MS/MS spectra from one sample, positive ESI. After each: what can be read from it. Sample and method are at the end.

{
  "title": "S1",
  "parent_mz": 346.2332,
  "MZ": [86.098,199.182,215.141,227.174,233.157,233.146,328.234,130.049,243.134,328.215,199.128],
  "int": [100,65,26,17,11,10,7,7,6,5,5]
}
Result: Tentative composition C16H32N3O5+. This spectrum alone may not be enough to confirm it. RT 3.8 min.

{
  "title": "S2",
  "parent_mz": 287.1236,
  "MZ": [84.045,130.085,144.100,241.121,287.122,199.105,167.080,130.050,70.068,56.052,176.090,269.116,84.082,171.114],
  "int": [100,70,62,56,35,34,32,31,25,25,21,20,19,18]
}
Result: Tentative composition C12H19N2O6+. A better scan would help confirm this. RT 3.7 min.

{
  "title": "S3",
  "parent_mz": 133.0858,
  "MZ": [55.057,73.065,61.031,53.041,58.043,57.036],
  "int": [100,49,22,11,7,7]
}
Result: Ion C6H13O3+, likely [M+H]+ of C6H12O3; structure open. Some main peaks are unassigned, so the spectrum may be mixed. RT 4.0 min.

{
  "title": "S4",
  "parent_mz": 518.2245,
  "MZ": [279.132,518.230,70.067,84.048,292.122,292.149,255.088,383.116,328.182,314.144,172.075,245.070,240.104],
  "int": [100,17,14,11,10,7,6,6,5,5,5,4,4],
  "ann": ["","precursor","","","","C11H22N3O6+","","","","","C11H10NO+","","C15H14NO2+"]
}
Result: Ion C24H32N5O8+, likely [M+H]+ of C24H31N5O8; structure open. Estimated probability 0.87. RT 3.6 min.
Possible structures for C24H31N5O8 [M+H]+ (probability): NC(=O)CCC(NC(=O)C1CCC(=O)N1)C(=O)N1CCCC1C(=O)NC(Cc1ccc(O)cc1)C(=O)O (in silico), p=0.17; other, p=0.83

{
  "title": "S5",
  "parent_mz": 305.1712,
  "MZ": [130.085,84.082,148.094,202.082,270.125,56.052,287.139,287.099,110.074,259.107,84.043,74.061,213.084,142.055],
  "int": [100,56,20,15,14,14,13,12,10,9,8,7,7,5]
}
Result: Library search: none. Formula: undetermined. By mass alone: 84.082 C5H10N+, 74.061 C3H8NO+. RT 3.7 min.

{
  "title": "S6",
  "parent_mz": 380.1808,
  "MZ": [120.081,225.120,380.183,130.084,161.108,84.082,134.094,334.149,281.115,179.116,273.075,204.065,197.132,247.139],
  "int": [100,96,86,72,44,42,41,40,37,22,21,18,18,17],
  "ann": ["C8H10N+","","precursor","","C10H13N2+","","","","C13H17N2O5+","","C15H13O5+","C11H10NO3+","C15H17+",""]
}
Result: Tentative composition C18H26N3O6+. This spectrum alone may not be enough to confirm it. Estimated probability 0.51. RT 3.6 min.
Possible structures for C18H25N3O6 [M+H]+ (probability): Asp-Phe-Val, CC(C)C(NC(=O)C(Cc1ccccc1)NC(=O)C(N)CC(=O)O)C(=O)O, p=0.27; other, p=0.73

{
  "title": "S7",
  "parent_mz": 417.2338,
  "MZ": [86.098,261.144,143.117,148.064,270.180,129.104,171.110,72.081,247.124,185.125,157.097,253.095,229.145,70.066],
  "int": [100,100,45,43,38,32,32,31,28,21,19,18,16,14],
  "ann": ["C5H12N+","C11H21N2O5+","C7H15N2O+","C8H8N2O+•","C13H24N3O3+","","","C4H10N+","","","C7H13N2O2+","C12H15NO5+•","","C4H8N+"]
}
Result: Tentative composition C18H33N4O7+. Estimated probability 0.57. RT 3.6 min.

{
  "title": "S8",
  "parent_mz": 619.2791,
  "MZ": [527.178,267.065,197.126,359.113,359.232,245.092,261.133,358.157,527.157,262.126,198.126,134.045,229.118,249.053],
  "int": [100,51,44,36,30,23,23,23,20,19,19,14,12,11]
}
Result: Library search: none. Formula: undetermined. RT 3.5 min.

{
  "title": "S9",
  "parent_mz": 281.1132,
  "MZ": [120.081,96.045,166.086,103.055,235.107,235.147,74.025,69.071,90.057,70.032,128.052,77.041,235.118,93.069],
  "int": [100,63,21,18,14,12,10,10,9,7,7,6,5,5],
  "ann": ["C8H10N+","C5H6NO+","C9H12NO2+","C8H7+","C12H15N2O3+","","","","","","","","","C7H9+"]
}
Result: Tentatively beta-aspartyl-phenylalanine, NC(CC(=O)NC(Cc1ccccc1)C(=O)O)C(=O)O or a related isomer (C13H16N2O5, [M+H]+). Estimated probability 0.51. RT 3.6 min.
Possible structures for C13H16N2O5 [M+H]+ (probability): beta-aspartyl-phenylalanine, NC(CC(=O)NC(Cc1ccccc1)C(=O)O)C(=O)O, p=0.39; Asp-Phe, NC(CC(=O)O)C(=O)NC(Cc1ccccc1)C(=O)O, p=0.08; other, p=0.53

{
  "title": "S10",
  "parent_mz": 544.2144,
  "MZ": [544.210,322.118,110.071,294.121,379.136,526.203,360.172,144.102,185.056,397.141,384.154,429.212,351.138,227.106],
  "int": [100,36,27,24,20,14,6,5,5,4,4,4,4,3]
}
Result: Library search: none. Formula: undetermined. Neutral losses: H2O to 526.203. RT 3.7 min.

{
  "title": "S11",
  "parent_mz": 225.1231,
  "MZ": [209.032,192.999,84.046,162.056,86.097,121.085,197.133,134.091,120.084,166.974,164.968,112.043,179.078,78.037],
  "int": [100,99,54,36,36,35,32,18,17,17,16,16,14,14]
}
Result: Ion C11H17N2O3+, likely [M+H]+ of C11H16N2O3; structure open. Some main peaks are unassigned, so the spectrum may be mixed. RT 3.9 min.

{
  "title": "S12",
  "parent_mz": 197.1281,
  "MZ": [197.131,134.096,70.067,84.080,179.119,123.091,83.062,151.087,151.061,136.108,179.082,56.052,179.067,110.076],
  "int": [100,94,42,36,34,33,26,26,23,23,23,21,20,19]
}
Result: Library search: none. Formula: undetermined. Neutral losses: H2O to 179.119, C2H6O to 151.087. By mass alone: 123.091 C7H11N2+, 84.080 C5H10N+. RT 3.6 min.

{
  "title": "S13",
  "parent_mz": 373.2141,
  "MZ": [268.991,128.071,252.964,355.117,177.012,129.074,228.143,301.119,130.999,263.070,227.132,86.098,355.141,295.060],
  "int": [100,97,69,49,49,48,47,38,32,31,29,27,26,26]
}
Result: Tentative composition C17H30N3O6+. What was isolated is the M+1 isotope of that ion. RT 3.9 min.

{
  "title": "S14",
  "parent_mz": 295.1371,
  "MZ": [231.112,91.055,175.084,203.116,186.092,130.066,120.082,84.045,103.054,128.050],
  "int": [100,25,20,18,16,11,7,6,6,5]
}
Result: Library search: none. Formula: undetermined. By mass alone: 91.055 C7H7+, 84.045 C4H6NO+. RT 4.0 min.

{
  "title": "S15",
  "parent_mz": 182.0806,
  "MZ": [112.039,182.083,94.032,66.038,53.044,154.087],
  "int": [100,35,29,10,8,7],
  "ann": ["C5H6NO2+","precursor","","","","C8H12NO2+"]
}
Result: Tentative composition C9H12NO3+. This spectrum alone may not be enough to confirm it. Estimated probability 0.79. RT 3.8 min.

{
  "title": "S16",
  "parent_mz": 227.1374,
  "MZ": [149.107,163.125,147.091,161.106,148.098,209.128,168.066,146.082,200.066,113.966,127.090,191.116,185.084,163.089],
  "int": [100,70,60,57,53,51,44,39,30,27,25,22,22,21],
  "ann": ["C9H13N2+","","C9H11N2+","","C6H14NO3+","C11H17N2O2+","C8H10NO3+","C6H12NO3+","","","","","",""]
}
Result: Ion C11H19N2O3+, likely [M+H]+ of C11H18N2O3; structure open. A better scan would help confirm this. Estimated probability 0.73. RT 3.9 min.

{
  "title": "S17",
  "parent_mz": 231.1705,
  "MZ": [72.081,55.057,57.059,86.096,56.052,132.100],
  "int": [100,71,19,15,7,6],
  "ann": ["C4H10N+","","","C5H12N+","",""]
}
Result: Tentative composition C11H23N2O3+. This spectrum alone may not be enough to confirm it. Estimated probability 0.67. RT 3.5 min.
Possible structures for C11H22N2O3 [M+H]+ (probability): Valylleucine, CC(C)CC(NC(=O)C(N)C(C)C)C(=O)O, p=0.38; ValylIsoleucine, CCC(C)C(NC(=O)C(N)C(C)C)C(=O)O, p=0.03; other, p=0.59

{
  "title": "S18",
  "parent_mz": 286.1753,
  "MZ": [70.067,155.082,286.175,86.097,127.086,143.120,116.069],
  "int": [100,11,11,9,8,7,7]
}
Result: Tentative composition C13H24N3O4+. This spectrum alone may not be enough to confirm it. Some main peaks are unassigned, so the spectrum may be mixed. RT 3.8 min.

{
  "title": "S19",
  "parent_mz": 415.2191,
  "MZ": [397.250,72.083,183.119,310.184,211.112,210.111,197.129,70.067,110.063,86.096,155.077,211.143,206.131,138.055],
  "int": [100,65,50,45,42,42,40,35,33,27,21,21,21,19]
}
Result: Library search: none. Formula: undetermined. By mass alone: 86.096 C5H12N+. RT 3.7 min.

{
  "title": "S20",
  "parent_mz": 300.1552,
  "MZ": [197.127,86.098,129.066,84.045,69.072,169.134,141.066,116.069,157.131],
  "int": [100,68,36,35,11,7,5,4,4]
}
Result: Tentative composition C13H22N3O5+. This spectrum alone may not be enough to confirm it. RT 3.9 min.

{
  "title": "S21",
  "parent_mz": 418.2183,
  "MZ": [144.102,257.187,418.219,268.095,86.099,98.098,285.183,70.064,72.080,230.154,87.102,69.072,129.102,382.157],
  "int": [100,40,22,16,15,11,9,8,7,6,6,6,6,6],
  "ann": ["C7H14NO2+","C13H25N2O3+","precursor","C13H16O6+•","","","","C4H8N+","C4H10N+","C15H20NO+","","","C6H13N2O+",""]
}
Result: Ion C18H32N3O8+, likely [M+H]+ of C18H31N3O8; structure open. Estimated probability 0.90. RT 3.6 min.

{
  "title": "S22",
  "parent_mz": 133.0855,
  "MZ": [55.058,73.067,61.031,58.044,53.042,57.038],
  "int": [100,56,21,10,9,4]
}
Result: Ion C6H13O3+, likely [M+H]+ of C6H12O3; structure open. Some main peaks are unassigned, so the spectrum may be mixed. RT 4.0 min.

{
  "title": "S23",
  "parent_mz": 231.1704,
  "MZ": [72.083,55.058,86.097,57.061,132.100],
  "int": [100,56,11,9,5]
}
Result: Tentative composition C11H23N2O3+. This spectrum alone may not be enough to confirm it. Some main peaks are unassigned, so the spectrum may be mixed. RT 3.5 min.

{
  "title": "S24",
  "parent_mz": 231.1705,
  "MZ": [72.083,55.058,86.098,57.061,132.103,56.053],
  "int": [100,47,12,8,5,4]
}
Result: Tentative composition C11H23N2O3+. This spectrum alone may not be enough to confirm it. Some main peaks are unassigned, so the spectrum may be mixed. RT 3.6 min.

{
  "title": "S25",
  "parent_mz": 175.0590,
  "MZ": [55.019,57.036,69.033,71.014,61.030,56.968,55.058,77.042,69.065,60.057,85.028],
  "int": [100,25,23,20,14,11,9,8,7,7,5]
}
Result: Tentative composition C7H11O5+. A better scan would help confirm this. RT 3.9 min.

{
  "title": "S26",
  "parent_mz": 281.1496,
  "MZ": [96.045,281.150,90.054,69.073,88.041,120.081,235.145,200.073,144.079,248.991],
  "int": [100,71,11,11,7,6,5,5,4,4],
  "ann": ["C5H6NO+","precursor","C3H8NO2+","","","C8H10N+","C13H19N2O2+","","",""]
}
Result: Tentative composition C14H21N2O4+. Estimated probability 0.60. RT 3.5 min.

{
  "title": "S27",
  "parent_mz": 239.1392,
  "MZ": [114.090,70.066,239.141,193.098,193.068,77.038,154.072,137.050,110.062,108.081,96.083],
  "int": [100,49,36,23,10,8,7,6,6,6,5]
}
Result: The ion is C12H19N2O3+. A better scan would help confirm this. Some main peaks are unassigned, so the spectrum may be mixed. RT 3.9 min.

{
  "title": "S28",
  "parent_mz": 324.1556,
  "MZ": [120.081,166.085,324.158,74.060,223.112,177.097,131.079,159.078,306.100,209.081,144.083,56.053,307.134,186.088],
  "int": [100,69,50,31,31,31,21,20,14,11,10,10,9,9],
  "ann": ["C8H10N+","","precursor","C3H8NO+","C14H13N3+•","","","C6H11N2O3+","","C11H13O4+","","","","C7H12N3O3+"]
}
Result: [M+H]+ of C15H21N3O5; probably Thr-Gly-Phe, CC(O)C(N)C(=O)NCC(=O)NC(Cc1ccccc1)C(=O)O or a near isomer. Estimated probability 0.71. RT 4.0 min.
Possible structures for C15H21N3O5 [M+H]+ (probability): Thr-Gly-Phe, CC(O)C(N)C(=O)NCC(=O)NC(Cc1ccccc1)C(=O)O, p=0.71; other, p=0.29

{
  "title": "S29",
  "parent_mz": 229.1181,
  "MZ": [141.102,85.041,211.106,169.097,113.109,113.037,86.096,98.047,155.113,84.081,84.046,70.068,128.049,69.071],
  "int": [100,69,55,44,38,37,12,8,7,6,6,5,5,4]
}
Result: Tentative composition C10H17N2O4+. This spectrum alone may not be enough to confirm it. RT 3.7 min.

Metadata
Source given for the study: vinegar
Instrument: Agilent 5977B,  TripleTOF5600
Sample metadata: material: commercial vinegar
Title: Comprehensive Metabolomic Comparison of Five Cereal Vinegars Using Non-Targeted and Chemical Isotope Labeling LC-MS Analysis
